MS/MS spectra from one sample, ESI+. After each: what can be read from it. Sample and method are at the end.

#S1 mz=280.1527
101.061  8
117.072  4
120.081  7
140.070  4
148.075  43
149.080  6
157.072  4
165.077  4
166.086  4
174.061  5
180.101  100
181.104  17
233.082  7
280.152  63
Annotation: Tentative composition C15H22NO4+. (p = 0.81). RT 2.5 min.
Peaks: m/z 180.101 C10H14NO2+ | m/z 148.075 C9H10NO+ | m/z 120.081 C8H10N+ | m/z 101.061 C5H9O2+

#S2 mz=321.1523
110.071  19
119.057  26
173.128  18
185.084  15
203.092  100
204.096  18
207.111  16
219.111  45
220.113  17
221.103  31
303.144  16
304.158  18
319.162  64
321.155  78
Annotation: Precursor loses H2O to 303.144. Low-mass fragments fit 110.071 C5H8N3+. RT 2.5 min.

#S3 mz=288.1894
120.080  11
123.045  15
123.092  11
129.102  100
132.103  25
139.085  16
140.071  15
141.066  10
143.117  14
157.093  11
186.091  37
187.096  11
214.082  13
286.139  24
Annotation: Tentative composition C13H26N3O4+. This scan alone may not settle the call. (p = 0.81). RT 2.5 min.
Peaks: m/z 143.117 C7H15N2O+ | m/z 141.066 C6H9N2O2+ | m/z 140.071 C7H10NO2+ | m/z 139.085 C7H11N2O+ | m/z 129.102 C6H13N2O+ | m/z 123.092 C7H11N2+ | m/z 120.080 C8H10N+

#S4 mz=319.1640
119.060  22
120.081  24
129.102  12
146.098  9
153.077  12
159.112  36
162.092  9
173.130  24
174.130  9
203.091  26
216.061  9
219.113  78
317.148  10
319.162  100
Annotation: Low-mass fragments fit 120.081 C8H10N+, 119.060 C7H7N2+. RT 2.5 min.

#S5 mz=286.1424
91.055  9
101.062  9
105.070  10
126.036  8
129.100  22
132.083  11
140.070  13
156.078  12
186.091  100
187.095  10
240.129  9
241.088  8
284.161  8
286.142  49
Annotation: C17H20NO3+; most likely C17H19NO3 as [M+H]+. No structure assigned. (p = 0.82). RT 2.5 min.
Peaks: m/z 286.142 C17H20NO3+ (precursor) | m/z 186.091 C12H12NO+ | m/z 140.070 C7H10NO2+ | m/z 105.070 C8H9+ | m/z 91.055 C7H7+

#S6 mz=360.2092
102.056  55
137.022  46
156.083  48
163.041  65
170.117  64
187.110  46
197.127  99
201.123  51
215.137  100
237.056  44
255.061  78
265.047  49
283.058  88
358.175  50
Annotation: Low-mass fragments fit 102.056 C4H8NO2+. RT 2.5 min.

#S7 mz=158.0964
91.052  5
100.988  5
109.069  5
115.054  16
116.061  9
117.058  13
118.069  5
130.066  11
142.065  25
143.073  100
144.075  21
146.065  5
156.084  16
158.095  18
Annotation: C11H12N+; most likely C11H11N as [M+H]+. No structure assigned. This scan alone may not settle the call. (p = 0.86). RT 2.6 min.
Ranked candidates for C11H11N [M+H]+: 2,6-Dimethylquinoline, Cc1ccc2nc(C)ccc2c1 (0.21) | not listed (0.79)
Peaks: m/z 158.095 C11H12N+ (precursor) | m/z 143.073 C10H9N+• | m/z 142.065 C10H8N+ (CH4 lost) | m/z 130.066 C9H8N+ (C2H4 lost) | m/z 117.058 C8H7N+• | m/z 115.054 C9H7+ (C2H5N lost)

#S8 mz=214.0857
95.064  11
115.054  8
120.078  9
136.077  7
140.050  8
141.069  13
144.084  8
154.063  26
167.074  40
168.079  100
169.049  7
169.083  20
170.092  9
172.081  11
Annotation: The ion is C13H12NO2+. This scan alone may not settle the call. RT 2.6 min.

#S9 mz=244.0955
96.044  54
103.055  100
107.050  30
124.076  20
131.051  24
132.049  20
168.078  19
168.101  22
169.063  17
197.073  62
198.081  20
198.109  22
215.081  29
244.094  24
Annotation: C14H14NO3+; most likely C14H13NO3 as [M+H]+. No structure assigned. Some main peaks are unassigned, so the spectrum may be mixed. RT 2.6 min.

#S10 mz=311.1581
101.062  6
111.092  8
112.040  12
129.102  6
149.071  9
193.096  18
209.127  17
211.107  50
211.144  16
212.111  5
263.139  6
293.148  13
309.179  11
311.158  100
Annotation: Tentative composition C15H23N2O5+. (p = 0.59). RT 2.6 min.
Peaks: m/z 311.158 C15H23N2O5+ (precursor) | m/z 293.148 C15H21N2O4+ (H2O lost) | m/z 263.139 C14H19N2O3+ (CH4O2 lost) | m/z 211.144 C11H19N2O2+ | m/z 211.107 C10H15N2O3+ | m/z 209.127 C11H17N2O2+ | m/z 193.096 C10H13N2O2+ | m/z 149.071 C8H9N2O+ | m/z 129.102 C6H13N2O+ | m/z 112.040 C5H6NO2+ | m/z 111.092 C6H11N2+

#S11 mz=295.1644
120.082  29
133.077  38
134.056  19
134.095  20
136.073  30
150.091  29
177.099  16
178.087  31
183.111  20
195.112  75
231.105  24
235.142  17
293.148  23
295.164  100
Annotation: Tentative composition C15H23N2O4+. This scan alone may not settle the call. RT 2.7 min.

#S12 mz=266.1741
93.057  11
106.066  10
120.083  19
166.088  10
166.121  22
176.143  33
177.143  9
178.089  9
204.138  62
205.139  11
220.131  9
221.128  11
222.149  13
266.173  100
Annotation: C15H24NO3+; most likely C15H23NO3 as [M+H]+. No structure assigned. RT 2.7 min.

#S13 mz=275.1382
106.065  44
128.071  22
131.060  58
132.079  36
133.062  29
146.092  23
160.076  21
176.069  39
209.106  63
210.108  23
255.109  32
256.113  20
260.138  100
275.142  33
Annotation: Tentative composition C15H19N2O3+. This scan alone may not settle the call. RT 2.7 min.

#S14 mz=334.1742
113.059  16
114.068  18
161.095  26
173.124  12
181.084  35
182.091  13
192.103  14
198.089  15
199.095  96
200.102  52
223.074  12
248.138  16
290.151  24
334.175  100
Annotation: Candidate ion formulas, none certain: C17H24N3O4+, score 0.79. If right, neutral C17H23N3O4, [M+H]+. Assuming C17H24N3O4+: main product ions: 248.138 C13H18N3O2+, 223.074 C15H11O2+, 200.102 C8H14N3O3+, 182.091 C8H12N3O2+, 113.059 C6H9O2+. RT 2.8 min.

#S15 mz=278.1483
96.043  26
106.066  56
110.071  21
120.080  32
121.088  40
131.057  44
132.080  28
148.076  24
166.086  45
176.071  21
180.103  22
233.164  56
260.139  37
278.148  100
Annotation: Tentative composition C14H20N3O3+. This scan alone may not settle the call. (p = 0.76). RT 2.8 min.
Peaks: m/z 278.148 C14H20N3O3+ (precursor) | m/z 260.139 C14H18N3O2+ (H2O lost) | m/z 176.071 C10H10NO2+ | m/z 166.086 C9H12NO2+ | m/z 148.076 C9H10NO+ | m/z 132.080 C9H10N+ | m/z 121.088 C8H11N+• | m/z 120.080 C8H10N+ | m/z 110.071 C5H8N3+ | m/z 106.066 C7H8N+

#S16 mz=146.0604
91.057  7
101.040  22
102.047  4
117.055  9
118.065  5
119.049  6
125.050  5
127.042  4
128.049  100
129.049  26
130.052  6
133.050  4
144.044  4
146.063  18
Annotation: The ion is C9H8NO+. This scan alone may not settle the call. (p = 0.96). RT 2.8 min.
Peaks: m/z 128.049 C9H6N+ (H2O lost) | m/z 119.049 C8H7O+ (HCN lost) | m/z 118.065 C8H8N+ (CO lost)

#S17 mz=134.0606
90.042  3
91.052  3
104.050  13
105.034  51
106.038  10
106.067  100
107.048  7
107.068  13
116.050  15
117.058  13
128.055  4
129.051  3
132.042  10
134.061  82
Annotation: Precursor loses H2O to 116.050, CO to 106.067, CH2O to 104.050. Low-mass fragments fit 116.050 C8H6N+, 104.050 C7H6N+. RT 2.9 min.

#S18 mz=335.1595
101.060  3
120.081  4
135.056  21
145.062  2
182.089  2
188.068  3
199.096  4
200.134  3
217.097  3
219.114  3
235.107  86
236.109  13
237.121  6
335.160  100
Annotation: C17H23N2O5+; most likely C17H22N2O5 as [M+H]+. No structure assigned. This scan alone may not settle the call. (p = 0.77). RT 2.9 min.
Peaks: m/z 335.160 C17H23N2O5+ (precursor) | m/z 237.121 C12H17N2O3+ (C5H6O2 lost) | m/z 235.107 C12H15N2O3+ | m/z 199.096 C10H15O4+ | m/z 135.056 C7H7N2O+ | m/z 120.081 C8H10N+

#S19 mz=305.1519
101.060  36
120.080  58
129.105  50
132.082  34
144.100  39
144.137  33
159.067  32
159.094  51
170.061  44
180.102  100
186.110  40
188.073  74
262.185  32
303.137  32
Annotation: Candidate ion formulas, none certain: C13H25N2O4S+, score 0.19. Precursor loses C6H10O4 to 159.094. Low-mass fragments fit 120.080 C8H10N+, 101.060 C5H9O2+. RT 2.9 min.

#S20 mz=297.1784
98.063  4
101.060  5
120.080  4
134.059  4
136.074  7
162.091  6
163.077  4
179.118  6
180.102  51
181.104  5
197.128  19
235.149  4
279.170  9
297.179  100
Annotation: Tentative composition C15H25N2O4+. (p = 0.58). RT 2.9 min.
Peaks: m/z 297.179 C15H25N2O4+ (precursor) | m/z 279.170 C15H23N2O3+ (H2O lost) | m/z 197.128 C10H17N2O2+ | m/z 180.102 C10H14NO2+ | m/z 179.118 C10H15N2O+ | m/z 162.091 C10H12NO+ | m/z 134.059 C8H8NO+ | m/z 120.080 C8H10N+ | m/z 101.060 C5H9O2+

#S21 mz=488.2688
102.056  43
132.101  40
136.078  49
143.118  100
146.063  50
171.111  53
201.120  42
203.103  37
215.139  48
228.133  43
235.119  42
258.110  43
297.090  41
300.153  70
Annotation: C21H38N5O8+; most likely C21H37N5O8 as [M+H]+. No structure assigned. This scan alone may not settle the call. (p = 0.87). RT 2.9 min.
Peaks: m/z 235.119 C11H15N4O2+ | m/z 228.133 C10H18N3O3+ | m/z 215.139 C10H19N2O3+ | m/z 203.103 C8H15N2O4+ | m/z 143.118 C7H15N2O+ | m/z 132.101 C6H14NO2+ | m/z 102.056 C4H8NO2+

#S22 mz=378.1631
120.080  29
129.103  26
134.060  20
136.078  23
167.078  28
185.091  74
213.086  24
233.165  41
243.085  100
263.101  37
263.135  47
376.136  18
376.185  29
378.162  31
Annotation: Tentative composition C18H24N3O6+. This scan alone may not settle the call. (p = 0.78). RT 2.9 min.
Peaks: m/z 378.162 C18H24N3O6+ (precursor) | m/z 263.101 C13H15N2O4+ | m/z 243.085 C11H15O6+ | m/z 233.165 C14H21N2O+ | m/z 213.086 C9H13N2O4+ | m/z 185.091 C8H13N2O3+ | m/z 134.060 C8H8NO+ | m/z 129.103 C6H13N2O+ | m/z 120.080 C8H10N+

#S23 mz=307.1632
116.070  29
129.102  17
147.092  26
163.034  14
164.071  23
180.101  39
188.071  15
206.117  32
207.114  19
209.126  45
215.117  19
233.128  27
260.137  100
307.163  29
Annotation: Low-mass fragments fit 116.070 C5H10NO2+. RT 2.9 min.

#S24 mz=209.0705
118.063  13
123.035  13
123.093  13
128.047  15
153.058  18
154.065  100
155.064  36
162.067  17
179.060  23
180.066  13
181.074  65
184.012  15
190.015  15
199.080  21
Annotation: The ion is C13H9N2O+. This scan alone may not settle the call. Some main peaks are unassigned, so the spectrum may be mixed. RT 3.0 min.

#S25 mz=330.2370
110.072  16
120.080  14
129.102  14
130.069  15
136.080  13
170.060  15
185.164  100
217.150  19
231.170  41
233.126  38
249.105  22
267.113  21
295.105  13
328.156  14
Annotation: Tentative composition C16H32N3O4+. RT 3.0 min.

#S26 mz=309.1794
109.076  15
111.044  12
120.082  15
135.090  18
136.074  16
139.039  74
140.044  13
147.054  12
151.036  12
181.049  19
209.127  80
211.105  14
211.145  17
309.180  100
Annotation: Tentative composition C16H25N2O4+. (p = 0.59). RT 3.0 min.
Ranked candidates for C16H24N2O4 [M+H]+: CCOC(=O)C(Cc1ccc(N)cc1)NC(=O)OC(C)(C)C (0.21) | COCC(NC(=O)OC(C)(C)C)C(=O)NCc1ccccc1 (0.07) | not listed (0.72)
Peaks: m/z 309.180 C16H25N2O4+ (precursor) | m/z 211.145 C11H19N2O2+ (C5H6O2 lost) | m/z 209.127 C11H17N2O2+ | m/z 181.049 C9H9O4+ | m/z 139.039 C7H7O3+ | m/z 111.044 C6H7O2+ | m/z 109.076 C6H9N2+

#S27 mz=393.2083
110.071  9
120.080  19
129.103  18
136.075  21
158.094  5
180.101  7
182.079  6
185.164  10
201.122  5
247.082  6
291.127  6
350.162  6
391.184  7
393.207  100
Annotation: Candidate ion formulas, none certain: C14H29N6O7+, score 0.08. Low-mass fragments fit 129.103 C6H13N2O+, 120.080 C8H10N+. RT 3.0 min.

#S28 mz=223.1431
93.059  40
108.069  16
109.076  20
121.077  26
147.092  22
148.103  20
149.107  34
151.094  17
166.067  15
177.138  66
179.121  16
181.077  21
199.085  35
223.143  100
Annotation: Tentative composition C12H19N2O2+. RT 3.0 min.

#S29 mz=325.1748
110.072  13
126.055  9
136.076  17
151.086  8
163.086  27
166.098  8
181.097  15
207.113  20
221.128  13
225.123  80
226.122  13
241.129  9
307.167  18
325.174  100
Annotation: C16H25N2O5+; most likely C16H24N2O5 as [M+H]+. No structure assigned. (p = 0.83). RT 3.1 min.
Ranked candidates for C16H24N2O5 [M+H]+: CC(C)(C)OC(=O)NC(CO)CNC(=O)OCc1ccccc1 (0.07) | Z-DAP(BOC)-OL, CC(C)(C)OC(=O)NCC(CO)NC(=O)OCc1ccccc1 (0.04) | not listed (0.89)
Peaks: m/z 325.174 C16H25N2O5+ (precursor) | m/z 226.122 C15H16NO+ (CH9NO4 lost) | m/z 225.123 C11H17N2O3+ | m/z 221.128 C12H17N2O2+ | m/z 207.113 C11H15N2O2+ | m/z 181.097 C9H13N2O2+ | m/z 166.098 C10H14O2+• | m/z 163.086 C9H11N2O+ | m/z 151.086 C8H11N2O+ | m/z 136.076 C8H10NO+ | m/z 126.055 C6H8NO2+

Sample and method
Organism: Homo sapiens
Mass spectrometer: maXis
Preparation in this study: 2013 protocol into aqueous and organic fractions; UPLC-QTOF MS on a maXis instrument.
Material: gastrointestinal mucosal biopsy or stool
Method: aqueous extract, maXis
Study: Human dataset
MassIVE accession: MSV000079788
